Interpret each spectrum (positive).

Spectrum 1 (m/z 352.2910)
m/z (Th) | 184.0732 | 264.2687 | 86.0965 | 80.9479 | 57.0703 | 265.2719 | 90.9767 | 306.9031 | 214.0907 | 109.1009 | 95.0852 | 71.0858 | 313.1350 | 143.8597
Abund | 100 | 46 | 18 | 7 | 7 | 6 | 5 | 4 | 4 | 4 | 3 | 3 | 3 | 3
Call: Unassigned. Retention time: 483 s.

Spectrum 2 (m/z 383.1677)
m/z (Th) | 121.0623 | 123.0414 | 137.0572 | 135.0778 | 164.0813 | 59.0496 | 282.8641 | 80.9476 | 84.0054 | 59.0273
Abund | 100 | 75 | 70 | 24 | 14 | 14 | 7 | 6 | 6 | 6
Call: Tentative formulas, best first: C17H28NaO8+ 0.17. Retention time: 339 s.

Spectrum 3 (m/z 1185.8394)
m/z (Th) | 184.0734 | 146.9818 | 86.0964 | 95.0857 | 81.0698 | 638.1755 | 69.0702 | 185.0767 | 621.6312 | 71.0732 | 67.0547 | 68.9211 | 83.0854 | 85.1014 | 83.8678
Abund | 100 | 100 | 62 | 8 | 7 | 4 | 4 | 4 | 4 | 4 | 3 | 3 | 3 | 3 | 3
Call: Not annotated. Retention time: 473 s.

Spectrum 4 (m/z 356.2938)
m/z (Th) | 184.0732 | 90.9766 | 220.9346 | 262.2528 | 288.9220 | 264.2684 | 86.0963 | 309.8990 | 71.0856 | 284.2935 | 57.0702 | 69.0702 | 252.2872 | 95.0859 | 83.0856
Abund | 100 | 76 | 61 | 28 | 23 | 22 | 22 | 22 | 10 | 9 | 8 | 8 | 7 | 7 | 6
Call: Unassigned. Retention time: 466 s.

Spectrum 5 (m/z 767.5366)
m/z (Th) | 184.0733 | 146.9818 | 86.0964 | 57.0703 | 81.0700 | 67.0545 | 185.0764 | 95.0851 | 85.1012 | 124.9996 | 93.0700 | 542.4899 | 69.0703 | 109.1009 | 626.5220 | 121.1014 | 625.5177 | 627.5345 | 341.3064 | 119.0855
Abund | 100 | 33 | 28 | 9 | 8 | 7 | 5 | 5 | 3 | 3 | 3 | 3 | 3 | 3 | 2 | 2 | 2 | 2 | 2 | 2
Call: Tentative composition C41H78NNaO8P+. The selected precursor is its M+1 isotope peak. Retention time: 449 s.

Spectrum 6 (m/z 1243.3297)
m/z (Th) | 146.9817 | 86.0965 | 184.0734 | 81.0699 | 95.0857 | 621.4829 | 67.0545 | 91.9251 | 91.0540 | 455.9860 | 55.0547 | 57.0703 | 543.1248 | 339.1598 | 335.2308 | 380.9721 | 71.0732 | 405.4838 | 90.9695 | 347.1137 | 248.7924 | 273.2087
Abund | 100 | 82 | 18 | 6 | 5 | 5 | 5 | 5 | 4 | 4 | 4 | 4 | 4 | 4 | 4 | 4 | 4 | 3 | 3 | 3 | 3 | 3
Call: No confident match or formula. Retention time: 486 s.

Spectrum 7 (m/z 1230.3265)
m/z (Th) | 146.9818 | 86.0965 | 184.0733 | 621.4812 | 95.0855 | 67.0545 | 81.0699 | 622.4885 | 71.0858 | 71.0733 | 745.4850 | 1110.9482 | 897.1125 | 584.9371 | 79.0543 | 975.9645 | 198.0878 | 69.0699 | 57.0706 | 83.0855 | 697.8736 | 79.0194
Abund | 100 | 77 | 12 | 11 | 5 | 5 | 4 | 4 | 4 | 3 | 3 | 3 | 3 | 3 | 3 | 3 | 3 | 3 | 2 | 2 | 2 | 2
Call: No annotation. Retention time: 489 s.

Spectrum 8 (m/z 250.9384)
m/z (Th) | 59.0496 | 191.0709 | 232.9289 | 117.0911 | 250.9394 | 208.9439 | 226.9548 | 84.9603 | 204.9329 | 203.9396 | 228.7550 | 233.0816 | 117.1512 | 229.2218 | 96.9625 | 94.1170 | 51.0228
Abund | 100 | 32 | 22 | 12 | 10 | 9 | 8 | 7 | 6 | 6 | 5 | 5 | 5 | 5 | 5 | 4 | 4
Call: Neutral losses: H2O to 232.9289. Retention time: 176 s.

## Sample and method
Run details: a blank or control run
